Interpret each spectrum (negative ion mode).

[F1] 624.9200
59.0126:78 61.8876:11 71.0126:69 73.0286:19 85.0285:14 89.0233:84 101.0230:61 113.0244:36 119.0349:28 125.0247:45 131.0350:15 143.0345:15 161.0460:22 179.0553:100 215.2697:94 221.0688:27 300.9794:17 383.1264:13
No confident formula. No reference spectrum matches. The spectrum may be mixed. It comes off at 4.8 min. CE 40.

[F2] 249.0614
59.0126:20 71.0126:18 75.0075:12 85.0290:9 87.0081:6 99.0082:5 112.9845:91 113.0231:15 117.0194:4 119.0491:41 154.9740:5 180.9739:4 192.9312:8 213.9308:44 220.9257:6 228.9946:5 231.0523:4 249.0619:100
No confident formula. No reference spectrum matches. The spectrum may be mixed. It comes off at 4.9 min. CE 40.

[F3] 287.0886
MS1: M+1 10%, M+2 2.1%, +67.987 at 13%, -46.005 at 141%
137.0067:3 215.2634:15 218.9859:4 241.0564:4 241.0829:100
The ion is C11H15N2O7-. It comes off at 4.9 min. CE 40.

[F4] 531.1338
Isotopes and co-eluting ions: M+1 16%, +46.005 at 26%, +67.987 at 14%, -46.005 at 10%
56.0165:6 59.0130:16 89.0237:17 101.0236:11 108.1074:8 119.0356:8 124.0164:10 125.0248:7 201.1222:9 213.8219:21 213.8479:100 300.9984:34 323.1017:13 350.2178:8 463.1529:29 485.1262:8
Ion formula probably C20H26F3O13-. This ion alone may not settle the call. Some main peaks are unassigned, so the spectrum may be mixed. It comes off at 4.9 min. CE 40.

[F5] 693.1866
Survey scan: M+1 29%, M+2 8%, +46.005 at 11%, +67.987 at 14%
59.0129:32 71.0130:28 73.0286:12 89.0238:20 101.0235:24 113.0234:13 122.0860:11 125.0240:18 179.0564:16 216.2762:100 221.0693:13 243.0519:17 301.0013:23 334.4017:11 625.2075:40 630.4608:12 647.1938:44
Ion formula probably C28H37O20-. This ion alone may not settle the call. Some main peaks are unassigned, so the spectrum may be mixed. It comes off at 4.8 min. CE 40.

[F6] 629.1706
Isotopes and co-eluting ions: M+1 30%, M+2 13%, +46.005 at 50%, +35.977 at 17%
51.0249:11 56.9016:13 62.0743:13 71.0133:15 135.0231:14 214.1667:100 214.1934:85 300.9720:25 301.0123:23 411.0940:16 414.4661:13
Ion formula probably C25H34NaO17-. This ion alone may not settle the call. It comes off at 4.8 min. CE 40.

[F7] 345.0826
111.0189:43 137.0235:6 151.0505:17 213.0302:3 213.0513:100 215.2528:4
Ion formula probably C14H17O10-. This ion alone may not settle the call. Some main peaks are unassigned, so the spectrum may be mixed. The spectrum may be mixed. It comes off at 4.8 min. CE 40.

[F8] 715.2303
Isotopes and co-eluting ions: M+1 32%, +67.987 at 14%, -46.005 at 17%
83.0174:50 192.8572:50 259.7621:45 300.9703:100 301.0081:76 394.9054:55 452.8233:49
Ion formula probably C28H43O21-. This ion alone may not settle the call. Some main peaks are unassigned, so the spectrum may be mixed. It comes off at 4.9 min. CE 40.

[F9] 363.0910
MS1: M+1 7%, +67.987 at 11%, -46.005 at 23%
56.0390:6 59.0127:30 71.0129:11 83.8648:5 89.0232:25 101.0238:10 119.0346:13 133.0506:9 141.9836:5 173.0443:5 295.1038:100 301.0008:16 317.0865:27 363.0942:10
The ion is C12H20NaO11-. This ion alone may not settle the call. It comes off at 4.8 min. CE 40.

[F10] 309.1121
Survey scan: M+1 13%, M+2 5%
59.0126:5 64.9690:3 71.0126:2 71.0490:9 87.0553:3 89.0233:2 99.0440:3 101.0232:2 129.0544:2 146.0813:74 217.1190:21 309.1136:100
Ranked ion formulas (unconfirmed): C13H18N4O3P- 0.14. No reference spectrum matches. It comes off at 4.8 min. CE 40.

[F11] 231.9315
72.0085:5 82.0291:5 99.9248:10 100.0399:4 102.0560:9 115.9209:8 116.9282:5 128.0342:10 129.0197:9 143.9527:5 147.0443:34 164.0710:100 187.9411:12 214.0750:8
Reads as inorganic or metal-containing ion. This scan alone may not settle the call. Estimated probability 0.78. The spectrum may be mixed. It comes off at 4.9 min. CE 40.

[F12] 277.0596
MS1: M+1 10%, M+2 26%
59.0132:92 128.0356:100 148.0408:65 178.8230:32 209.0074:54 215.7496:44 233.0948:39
Ion formula probably C10H14ClN2O5-. This ion alone may not settle the call. It comes off at 4.9 min. CE 40.

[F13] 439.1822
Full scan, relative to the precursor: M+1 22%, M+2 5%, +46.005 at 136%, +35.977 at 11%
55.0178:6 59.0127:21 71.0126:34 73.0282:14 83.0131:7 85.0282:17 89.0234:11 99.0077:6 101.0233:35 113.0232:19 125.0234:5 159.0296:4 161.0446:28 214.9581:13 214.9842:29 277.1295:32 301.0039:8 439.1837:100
No confident formula. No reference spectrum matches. It comes off at 4.9 min. CE 40.

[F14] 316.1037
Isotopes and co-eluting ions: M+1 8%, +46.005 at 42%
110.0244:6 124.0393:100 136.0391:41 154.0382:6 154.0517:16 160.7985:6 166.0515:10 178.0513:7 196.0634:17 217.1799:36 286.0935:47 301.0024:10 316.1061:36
C13H18NO8-; most likely C13H19NO8 as [M-H]-. No structure assigned. Estimated probability 0.87. It comes off at 4.9 min. CE 40.
Peak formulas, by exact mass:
  m/z 136.0391 C7H6NO2-
  m/z 124.0393 C6H6NO2-
  m/z 110.0244 C5H4NO2-

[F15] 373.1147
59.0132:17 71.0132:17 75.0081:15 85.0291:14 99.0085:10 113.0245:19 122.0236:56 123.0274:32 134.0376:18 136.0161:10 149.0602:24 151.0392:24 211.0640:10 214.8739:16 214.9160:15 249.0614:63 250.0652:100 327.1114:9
Ion formula probably C16H21O10-. This scan alone may not settle the call. The spectrum may be mixed. It comes off at 4.8 min. CE 40.

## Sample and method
Source: Triticum aestivum
Instrument: Thermo Q Exactive HF-X Orbitrap
Preparation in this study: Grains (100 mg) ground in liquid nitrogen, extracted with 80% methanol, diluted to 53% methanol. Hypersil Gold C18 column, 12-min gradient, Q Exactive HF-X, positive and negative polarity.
Method: negative polarity, C18
Extract: 80% methanol
Material: grain
Strain: Zhengmai 7698
Sample: sample source: wheat grains
Data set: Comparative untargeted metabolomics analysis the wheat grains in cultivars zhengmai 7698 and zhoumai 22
